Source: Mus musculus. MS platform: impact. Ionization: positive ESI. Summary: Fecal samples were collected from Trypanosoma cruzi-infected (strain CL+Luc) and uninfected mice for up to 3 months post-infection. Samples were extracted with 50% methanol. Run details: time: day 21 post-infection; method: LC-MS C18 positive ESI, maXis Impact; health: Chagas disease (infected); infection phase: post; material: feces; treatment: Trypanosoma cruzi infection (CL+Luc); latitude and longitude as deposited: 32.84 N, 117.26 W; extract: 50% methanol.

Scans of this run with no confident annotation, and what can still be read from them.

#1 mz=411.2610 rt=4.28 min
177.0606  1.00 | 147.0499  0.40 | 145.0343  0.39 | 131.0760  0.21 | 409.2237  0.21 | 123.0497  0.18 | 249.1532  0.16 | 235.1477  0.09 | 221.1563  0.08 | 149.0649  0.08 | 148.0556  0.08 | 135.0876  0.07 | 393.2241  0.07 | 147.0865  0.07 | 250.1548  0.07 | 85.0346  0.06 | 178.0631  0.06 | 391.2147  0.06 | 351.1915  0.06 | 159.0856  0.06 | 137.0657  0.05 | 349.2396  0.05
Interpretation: Ion formula probably C19H39O9+. Another ion of the same compound would help confirm this.

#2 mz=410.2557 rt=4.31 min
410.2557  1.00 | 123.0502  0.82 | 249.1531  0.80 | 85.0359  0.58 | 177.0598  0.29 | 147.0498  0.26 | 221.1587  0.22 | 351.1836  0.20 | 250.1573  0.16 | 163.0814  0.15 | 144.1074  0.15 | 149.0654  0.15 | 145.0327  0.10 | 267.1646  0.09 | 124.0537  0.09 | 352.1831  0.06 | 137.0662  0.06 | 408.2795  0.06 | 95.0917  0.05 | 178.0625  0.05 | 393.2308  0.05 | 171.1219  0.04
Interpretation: Ion formula probably C22H36NO6+. Much of the strong signal is not assigned to this ion.

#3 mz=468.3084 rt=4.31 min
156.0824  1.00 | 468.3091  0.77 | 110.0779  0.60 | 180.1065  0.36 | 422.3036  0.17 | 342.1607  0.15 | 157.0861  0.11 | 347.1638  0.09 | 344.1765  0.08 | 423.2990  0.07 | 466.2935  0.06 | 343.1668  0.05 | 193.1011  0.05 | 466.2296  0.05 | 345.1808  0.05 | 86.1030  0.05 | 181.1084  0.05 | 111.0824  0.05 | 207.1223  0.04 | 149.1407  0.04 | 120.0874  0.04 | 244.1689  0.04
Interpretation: Ion formula C24H42N3O6+; adduct and structure open. A better scan would help confirm this.

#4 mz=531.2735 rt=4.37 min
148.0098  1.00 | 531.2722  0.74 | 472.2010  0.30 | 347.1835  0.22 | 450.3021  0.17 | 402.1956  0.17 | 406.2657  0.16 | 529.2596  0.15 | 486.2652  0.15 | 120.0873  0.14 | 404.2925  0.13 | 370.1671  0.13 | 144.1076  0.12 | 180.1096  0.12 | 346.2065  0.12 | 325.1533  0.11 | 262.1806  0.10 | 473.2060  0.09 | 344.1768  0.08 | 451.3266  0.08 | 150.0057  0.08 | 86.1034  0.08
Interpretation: C23H44N2NaO8S+; most likely C23H44N2O8S as [M+Na]+. No structure assigned.
Possible structures for C23H44N2O8S [M+Na]+ (probability): C[N+](C)(C)CC(CC(=O)[O-])OC(=O)CCCCCCCCCCCCC(=O)NCCS(=O)(=O)O (in silico), p=0.20; other, p=0.80
Peak formulas, by exact mass: m/z 150.0057 C3H4NO6+; m/z 344.1768 C13H30NO7S+; m/z 370.1671 C16H29NNaO5S+; m/z 406.2657 C20H40NO5S+; m/z 472.2010 C20H35NNaO8S+ (C3H9N lost); m/z 531.2722 C23H44N2NaO8S+ (precursor)

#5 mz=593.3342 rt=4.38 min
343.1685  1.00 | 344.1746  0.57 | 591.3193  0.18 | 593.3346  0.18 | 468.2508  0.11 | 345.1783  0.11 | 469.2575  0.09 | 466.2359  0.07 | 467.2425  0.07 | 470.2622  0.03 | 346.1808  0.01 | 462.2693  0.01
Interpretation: C33H45N4O6+; most likely C33H44N4O6 as [M+H]+. No structure assigned. Class: Tetrapyrroles and derivatives.
Possible structures for C33H44N4O6 [M+H]+ (probability): CCC1=C(C)C(=O)NC1CC1=NC(=Cc2[nH]c(CC3NC(=O)C(CC)C3C)c(C)c2CCC(=O)O)C(CCC(=O)O)=C1C (in silico), p=0.12; CCC=C(C)C(Cc1[nH]c(C=C2N=C(CC3NC(=O)C(C)=C3CC)C(C)=C2CCC(=O)O)c(CCC(=O)O)c1C)NC=O, p=0.04; other, p=0.84
Peak formulas, by exact mass: m/z 466.2359 C26H32N3O5+; m/z 467.2425 C28H35O6+; m/z 468.2508 C26H34N3O5+; m/z 469.2575 C28H37O6+; m/z 593.3346 C33H45N4O6+ (precursor)

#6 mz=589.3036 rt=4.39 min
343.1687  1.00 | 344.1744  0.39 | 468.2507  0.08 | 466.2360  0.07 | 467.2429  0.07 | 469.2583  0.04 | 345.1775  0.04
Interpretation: Tentatively C=CC1=C(C)C(CC2=NC(=Cc3[nH]c(CC4NC(=O)C(C)=C4CC)c(C)c3CCC(=O)O)C(CCC(=O)O)=C2C)NC1=O (C33H40N4O6, [M+H]+). Class: Tetrapyrroles and derivatives.
Possible structures for C33H40N4O6 [M+H]+ (probability): C=CC1=C(C)C(CC2=NC(=Cc3[nH]c(CC4NC(=O)C(C)=C4CC)c(C)c3CCC(=O)O)C(CCC(=O)O)=C2C)NC1=O, p=0.55; other, p=0.45
Peak formulas, by exact mass: m/z 466.2360 C26H32N3O5+; m/z 468.2507 C26H34N3O5+

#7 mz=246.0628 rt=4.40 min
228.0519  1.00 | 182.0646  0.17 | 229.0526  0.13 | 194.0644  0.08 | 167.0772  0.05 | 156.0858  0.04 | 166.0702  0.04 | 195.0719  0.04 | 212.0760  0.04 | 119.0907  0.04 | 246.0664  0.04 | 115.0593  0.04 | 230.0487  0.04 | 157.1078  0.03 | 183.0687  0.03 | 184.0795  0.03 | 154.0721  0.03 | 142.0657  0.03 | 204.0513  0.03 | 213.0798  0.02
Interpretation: Mass differences fit H2O to 228.0519. Tentative formulas, best first: C10H16NO2S2+ (score 0.31, explains 75%).

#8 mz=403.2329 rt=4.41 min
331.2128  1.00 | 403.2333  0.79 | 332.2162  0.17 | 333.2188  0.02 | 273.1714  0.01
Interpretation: C18H36NaO8+; most likely C18H36O8 as [M+Na]+. No structure assigned.
Possible structures for C18H36O8 [M+Na]+ (probability): CC(O)COC(C)COC(C)COC(C)COC(C)COCCC(=O)O, p=0.30; CCC(C)COCCOCCOCCOCCOCCOCCC(=O)O, p=0.12; CC(O)COC(C)COC(C)COC(C)COC(C)COC(C)C(=O)O (in silico), p=0.03; other, p=0.55

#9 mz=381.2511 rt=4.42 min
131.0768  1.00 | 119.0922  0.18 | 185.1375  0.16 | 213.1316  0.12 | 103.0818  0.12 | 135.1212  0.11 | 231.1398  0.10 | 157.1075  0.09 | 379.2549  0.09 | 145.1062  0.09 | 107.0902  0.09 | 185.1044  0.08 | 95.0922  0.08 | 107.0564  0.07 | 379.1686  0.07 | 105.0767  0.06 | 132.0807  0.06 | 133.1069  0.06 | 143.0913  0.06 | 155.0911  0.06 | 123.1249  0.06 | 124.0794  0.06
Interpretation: Ion formula probably C18H37O8+. Another ion of the same compound would help confirm this. Much of the strong signal is not assigned to this ion.

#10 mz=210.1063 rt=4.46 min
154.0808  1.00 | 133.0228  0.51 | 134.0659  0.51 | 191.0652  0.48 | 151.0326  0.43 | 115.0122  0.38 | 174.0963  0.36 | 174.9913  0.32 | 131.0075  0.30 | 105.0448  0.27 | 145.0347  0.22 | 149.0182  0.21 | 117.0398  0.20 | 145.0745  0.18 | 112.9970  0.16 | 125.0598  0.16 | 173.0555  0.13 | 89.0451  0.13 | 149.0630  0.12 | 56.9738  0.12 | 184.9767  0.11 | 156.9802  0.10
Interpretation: Mass differences fit C3H9N to 151.0326.

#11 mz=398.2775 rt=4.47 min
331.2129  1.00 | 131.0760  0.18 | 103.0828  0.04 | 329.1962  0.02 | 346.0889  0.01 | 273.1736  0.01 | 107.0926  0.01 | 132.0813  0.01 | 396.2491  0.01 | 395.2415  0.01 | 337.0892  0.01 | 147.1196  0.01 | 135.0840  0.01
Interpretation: C18H40NO8+; most likely C18H36O8 as [M+NH4]+. No structure assigned. Another ion of the same compound would help confirm this.
Peak formulas, by exact mass: m/z 331.2129 C17H31O6+ (CH9NO2 lost)

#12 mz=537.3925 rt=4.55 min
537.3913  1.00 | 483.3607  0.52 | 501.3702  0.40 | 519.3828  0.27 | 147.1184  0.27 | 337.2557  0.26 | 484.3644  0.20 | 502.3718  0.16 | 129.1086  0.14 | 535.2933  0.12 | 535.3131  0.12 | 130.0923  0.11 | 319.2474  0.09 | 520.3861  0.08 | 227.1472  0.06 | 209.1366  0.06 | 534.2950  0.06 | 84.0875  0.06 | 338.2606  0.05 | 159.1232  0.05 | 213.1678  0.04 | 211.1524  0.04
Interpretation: Tentatively Lys-CA, CC(CCC(=O)NC(CCCCN)C(=O)O)C1CCC2C3C(O)CC4CC(O)CCC4(C)C3CC(O)C12C (C30H52N2O6, [M+H]+). Class: Steroids and steroid derivatives.
Possible structures for C30H52N2O6 [M+H]+ (probability): Lys-CA, CC(CCC(=O)NC(CCCCN)C(=O)O)C1CCC2C3C(O)CC4CC(O)CCC4(C)C3CC(O)C12C, p=0.53; other, p=0.47
Peak formulas, by exact mass: m/z 147.1184 C11H15+; m/z 319.2474 C17H35O5+; m/z 483.3607 C30H47N2O3+ (3 H2O lost); m/z 501.3702 C30H49N2O4+ (2 H2O lost); m/z 519.3828 C30H51N2O5+ (H2O lost); m/z 537.3913 C30H53N2O6+ (precursor)

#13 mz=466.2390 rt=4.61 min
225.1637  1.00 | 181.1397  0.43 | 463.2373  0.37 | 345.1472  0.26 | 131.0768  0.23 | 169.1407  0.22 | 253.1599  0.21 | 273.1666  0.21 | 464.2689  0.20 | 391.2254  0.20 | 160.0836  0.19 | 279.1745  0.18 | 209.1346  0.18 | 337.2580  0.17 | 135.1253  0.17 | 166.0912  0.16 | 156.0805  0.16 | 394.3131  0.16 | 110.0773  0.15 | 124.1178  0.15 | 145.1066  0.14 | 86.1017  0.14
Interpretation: C23H36N3O5S+; most likely C23H35N3O5S as [M+H]+. No structure assigned. A better scan would help confirm this.
Peak formulas, by exact mass: m/z 145.1066 C8H17S+; m/z 156.0805 C11H10N+; m/z 166.0912 C6H16NO2S+; m/z 225.1637 C17H21+

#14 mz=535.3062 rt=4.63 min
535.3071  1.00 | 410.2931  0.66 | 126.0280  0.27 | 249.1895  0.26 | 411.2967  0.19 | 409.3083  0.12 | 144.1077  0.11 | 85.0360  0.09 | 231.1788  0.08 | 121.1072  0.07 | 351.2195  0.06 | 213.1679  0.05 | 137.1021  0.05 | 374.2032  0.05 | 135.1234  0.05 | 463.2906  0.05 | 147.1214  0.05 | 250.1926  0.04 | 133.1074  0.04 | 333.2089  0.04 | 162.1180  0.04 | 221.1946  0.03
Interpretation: Ion formula probably C25H47N2O8S+.
Possible structures for C25H46N2O8S [M+H]+ (probability): C[N+](C)(C)CC(CC(=O)[O-])OC(=O)CCCCCCCC=CCCCCCC(=O)NCCS(=O)(=O)O (in silico), p=0.22; other, p=0.78
Peak formulas, by exact mass: m/z 147.1214 C8H19S+; m/z 213.1679 C13H25S+; m/z 231.1788 C13H27OS+; m/z 249.1895 C13H29O2S+; m/z 333.2089 C17H33O4S+; m/z 374.2032 C18H32NO5S+; m/z 463.2906 C22H43N2O6S+ (C3H4O2 lost); m/z 535.3071 C25H47N2O8S+ (precursor)

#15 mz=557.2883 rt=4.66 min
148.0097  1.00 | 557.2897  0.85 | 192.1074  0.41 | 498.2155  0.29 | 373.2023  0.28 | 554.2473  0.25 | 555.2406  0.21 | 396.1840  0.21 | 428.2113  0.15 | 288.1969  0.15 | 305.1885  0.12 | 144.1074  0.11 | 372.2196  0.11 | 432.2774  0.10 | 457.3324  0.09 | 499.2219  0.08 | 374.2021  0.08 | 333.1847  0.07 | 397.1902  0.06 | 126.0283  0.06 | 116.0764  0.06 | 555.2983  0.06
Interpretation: Ion formula probably C25H46N2NaO8S+. Another ion of the same compound would help confirm this.
Peak formulas, by exact mass: m/z 192.1074 C8H18NO2S+; m/z 396.1840 C18H31NNaO5S+; m/z 457.3324 C24H45N2O6+ (CHNaO2S lost); m/z 498.2155 C22H37NNaO8S+ (C3H9N lost); m/z 557.2897 C25H46N2NaO8S+ (precursor)

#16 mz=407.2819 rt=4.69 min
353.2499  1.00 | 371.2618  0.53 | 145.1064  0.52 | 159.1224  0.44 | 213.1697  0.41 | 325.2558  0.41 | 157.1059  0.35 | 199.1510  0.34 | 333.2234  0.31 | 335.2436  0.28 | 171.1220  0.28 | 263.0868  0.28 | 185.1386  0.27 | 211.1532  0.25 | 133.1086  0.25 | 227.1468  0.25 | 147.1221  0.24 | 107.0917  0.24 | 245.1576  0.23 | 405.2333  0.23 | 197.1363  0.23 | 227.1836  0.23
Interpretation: Ion formula C24H39O5+; adduct and structure open. A better scan would help confirm this. Much of the strong signal is not assigned to this ion.

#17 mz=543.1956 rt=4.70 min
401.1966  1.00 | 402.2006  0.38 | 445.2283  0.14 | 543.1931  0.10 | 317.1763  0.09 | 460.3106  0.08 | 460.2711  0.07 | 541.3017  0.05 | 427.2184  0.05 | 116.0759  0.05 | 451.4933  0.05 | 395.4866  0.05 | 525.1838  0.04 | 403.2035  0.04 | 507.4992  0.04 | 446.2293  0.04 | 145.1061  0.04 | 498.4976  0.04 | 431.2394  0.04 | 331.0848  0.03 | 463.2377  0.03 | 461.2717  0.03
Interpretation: Tentative formulas, best first: C31H31N2O5S+ (score 0.21, explains 64%).

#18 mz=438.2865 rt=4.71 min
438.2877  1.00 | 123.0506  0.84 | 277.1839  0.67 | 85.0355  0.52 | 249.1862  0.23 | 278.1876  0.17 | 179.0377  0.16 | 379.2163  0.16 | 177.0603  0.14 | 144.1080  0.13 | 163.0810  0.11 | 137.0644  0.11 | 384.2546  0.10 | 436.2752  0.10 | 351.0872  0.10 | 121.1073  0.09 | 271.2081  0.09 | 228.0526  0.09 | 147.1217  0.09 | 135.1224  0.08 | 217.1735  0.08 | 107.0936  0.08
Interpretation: Ion formula probably C24H40NO6+.

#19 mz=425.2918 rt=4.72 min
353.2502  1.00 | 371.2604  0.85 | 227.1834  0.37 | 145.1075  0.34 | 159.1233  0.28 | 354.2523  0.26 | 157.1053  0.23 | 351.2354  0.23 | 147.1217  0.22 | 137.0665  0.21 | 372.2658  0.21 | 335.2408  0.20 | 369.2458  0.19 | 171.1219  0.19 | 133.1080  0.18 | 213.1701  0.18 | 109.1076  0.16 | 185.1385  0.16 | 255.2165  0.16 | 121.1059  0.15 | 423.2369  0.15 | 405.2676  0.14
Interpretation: Ion formula C24H41O6+; adduct and structure open. Much of the strong signal is not assigned to this ion.

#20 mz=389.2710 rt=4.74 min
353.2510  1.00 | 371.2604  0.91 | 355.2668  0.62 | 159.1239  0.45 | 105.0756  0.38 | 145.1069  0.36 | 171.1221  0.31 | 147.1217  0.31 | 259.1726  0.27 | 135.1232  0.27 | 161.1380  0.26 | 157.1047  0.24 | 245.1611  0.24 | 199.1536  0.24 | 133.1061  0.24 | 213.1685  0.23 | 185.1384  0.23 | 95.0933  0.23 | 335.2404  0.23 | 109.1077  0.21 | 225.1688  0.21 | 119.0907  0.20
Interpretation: Ion formula C24H37O4+; adduct and structure open. A better scan would help confirm this. Much of the strong signal is not assigned to this ion.

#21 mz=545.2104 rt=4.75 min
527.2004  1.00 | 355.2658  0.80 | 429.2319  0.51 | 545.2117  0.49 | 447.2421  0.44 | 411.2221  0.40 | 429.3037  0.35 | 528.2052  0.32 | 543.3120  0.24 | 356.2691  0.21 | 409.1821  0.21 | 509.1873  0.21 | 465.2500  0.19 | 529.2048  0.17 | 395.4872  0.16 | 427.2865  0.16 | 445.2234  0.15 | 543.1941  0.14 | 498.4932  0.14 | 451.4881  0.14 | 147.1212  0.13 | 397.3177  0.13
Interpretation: Mass differences fit H2O to 527.2004, 2 H2O to 509.1873.

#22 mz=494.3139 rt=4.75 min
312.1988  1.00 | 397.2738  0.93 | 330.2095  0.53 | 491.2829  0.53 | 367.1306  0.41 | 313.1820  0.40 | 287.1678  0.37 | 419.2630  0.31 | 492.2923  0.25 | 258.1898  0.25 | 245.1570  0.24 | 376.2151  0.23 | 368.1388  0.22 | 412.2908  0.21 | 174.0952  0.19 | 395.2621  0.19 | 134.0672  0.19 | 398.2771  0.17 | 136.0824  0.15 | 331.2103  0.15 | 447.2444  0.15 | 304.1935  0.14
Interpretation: Ion formula probably C27H44NO7+. The call may need more than this one scan.
